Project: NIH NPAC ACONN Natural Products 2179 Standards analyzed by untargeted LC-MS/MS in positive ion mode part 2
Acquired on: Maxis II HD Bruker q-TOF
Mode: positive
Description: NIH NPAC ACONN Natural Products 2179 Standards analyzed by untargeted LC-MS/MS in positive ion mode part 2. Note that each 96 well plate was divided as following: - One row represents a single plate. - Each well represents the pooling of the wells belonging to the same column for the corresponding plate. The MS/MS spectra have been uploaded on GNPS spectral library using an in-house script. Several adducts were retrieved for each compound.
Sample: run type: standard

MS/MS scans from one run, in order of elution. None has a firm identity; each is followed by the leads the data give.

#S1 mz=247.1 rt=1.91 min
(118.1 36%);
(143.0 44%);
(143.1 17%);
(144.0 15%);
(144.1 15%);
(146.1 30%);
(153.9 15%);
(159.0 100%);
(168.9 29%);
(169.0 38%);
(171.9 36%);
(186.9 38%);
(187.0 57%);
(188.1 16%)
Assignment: Composition C14H19N2O2+; not identified further. A better scan would help confirm this.

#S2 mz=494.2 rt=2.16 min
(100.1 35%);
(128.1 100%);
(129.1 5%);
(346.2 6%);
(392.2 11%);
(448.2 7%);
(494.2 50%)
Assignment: Tentative composition C24H32NO10+.

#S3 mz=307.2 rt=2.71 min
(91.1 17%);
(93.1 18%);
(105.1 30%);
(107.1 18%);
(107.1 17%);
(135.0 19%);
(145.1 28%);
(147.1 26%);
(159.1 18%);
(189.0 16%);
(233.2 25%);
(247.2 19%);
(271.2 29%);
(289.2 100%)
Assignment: Tentative composition C18H27O4+.

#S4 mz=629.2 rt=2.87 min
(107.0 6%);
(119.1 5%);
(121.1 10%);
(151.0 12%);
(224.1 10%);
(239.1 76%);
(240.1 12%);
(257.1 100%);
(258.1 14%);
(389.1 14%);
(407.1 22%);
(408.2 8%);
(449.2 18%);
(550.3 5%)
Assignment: [M+H]+ of C32H36O13; probably CC=C1C(OC2OC(CO)C(O)C(O)C2O)OC=C2C(=O)OCCc3ccc(O)c(c3)Oc3ccc(cc3)CCOC(=O)CC21 or a near isomer. Class: Macrolides and analogues.
Chance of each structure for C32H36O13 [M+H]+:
- CC=C1C(OC2OC(CO)C(O)C(O)C2O)OC=C2C(=O)OCCc3ccc(O)c(c3)Oc3ccc(cc3)CCOC(=O)CC21: 0.48
- CC=C1C(OC2OC(CO)C(O)C(O)C2O)OC=C2C(=O)OCCc3ccc(cc3)Oc3cc(ccc3O)CCOC(=O)CC21: 0.12
- something else: 0.40

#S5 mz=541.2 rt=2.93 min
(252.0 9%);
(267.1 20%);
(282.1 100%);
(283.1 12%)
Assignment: [2M+Na]+ of C14H13NO4; a weak lead is Kokusaginine, COc1cc2nc3occc3c(OC)c2cc1OC or something close to it. Class: Quinolines and derivatives. Another ion of the same compound would help confirm this.

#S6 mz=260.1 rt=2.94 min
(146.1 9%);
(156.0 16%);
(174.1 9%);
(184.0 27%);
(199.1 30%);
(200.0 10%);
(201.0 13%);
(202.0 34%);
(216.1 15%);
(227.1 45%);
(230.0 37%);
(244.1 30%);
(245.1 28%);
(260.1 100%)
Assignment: [M+H]+ of C14H13NO4; a weak lead is Kokusaginine, COc1cc2nc3occc3c(OC)c2cc1OC or something close to it. Class: Quinolines and derivatives.
Chance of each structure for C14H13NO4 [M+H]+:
- Skimmianine, COc1ccc2c(OC)c3ccoc3nc2c1OC: 0.30
- Kokusaginine, COc1cc2nc3occc3c(OC)c2cc1OC: 0.12
- 2,3,4-trimethoxyfuro[2,3-h]quinoline, COc1nc2c(ccc3occc32)c(OC)c1OC: 0.07
- 5,6,7-trimethoxyfuro[2,3-b]quinoline, COc1cc2nc3occc3cc2c(OC)c1OC: 0.06
- Maculosidine, COc1cc(OC)c2nc3occc3c(OC)c2c1: 0.05
- something else: 0.40

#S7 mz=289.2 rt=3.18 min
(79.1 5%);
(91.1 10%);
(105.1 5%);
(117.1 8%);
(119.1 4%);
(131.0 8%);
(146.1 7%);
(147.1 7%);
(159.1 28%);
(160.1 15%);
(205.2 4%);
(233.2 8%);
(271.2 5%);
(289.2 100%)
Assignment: Tentative composition C18H25O3+.
Chance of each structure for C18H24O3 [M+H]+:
- 11beta-hydroxy-17beta-estradiol, CC12CC(O)C3c4ccc(O)cc4CCC3C1CCC2O: 0.05
- 15alpha-hydroxy-17beta-estradiol, CC12CCC3c4ccc(O)cc4CCC3C1C(O)CC2O: 0.04
- CC12CC(O)C3c4cc(O)ccc4CCC3C1CCC2O: 0.03
- something else: 0.88

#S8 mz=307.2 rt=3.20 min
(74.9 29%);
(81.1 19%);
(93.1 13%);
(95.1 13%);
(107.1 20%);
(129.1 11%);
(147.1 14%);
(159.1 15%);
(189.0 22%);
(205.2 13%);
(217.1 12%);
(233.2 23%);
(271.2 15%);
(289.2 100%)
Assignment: Tentative composition C18H27O4+.

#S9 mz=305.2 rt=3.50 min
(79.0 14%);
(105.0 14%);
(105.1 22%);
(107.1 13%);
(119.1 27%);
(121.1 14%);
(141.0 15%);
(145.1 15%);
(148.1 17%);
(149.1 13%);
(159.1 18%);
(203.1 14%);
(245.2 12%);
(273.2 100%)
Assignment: Tentative composition C19H29O3+.

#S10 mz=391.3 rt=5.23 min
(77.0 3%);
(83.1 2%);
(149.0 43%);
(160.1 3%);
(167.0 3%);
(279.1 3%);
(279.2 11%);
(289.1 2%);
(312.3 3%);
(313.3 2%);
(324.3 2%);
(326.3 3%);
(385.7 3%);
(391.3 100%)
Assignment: Tentative composition C24H39O4+. Class: Benzene and substituted derivatives.
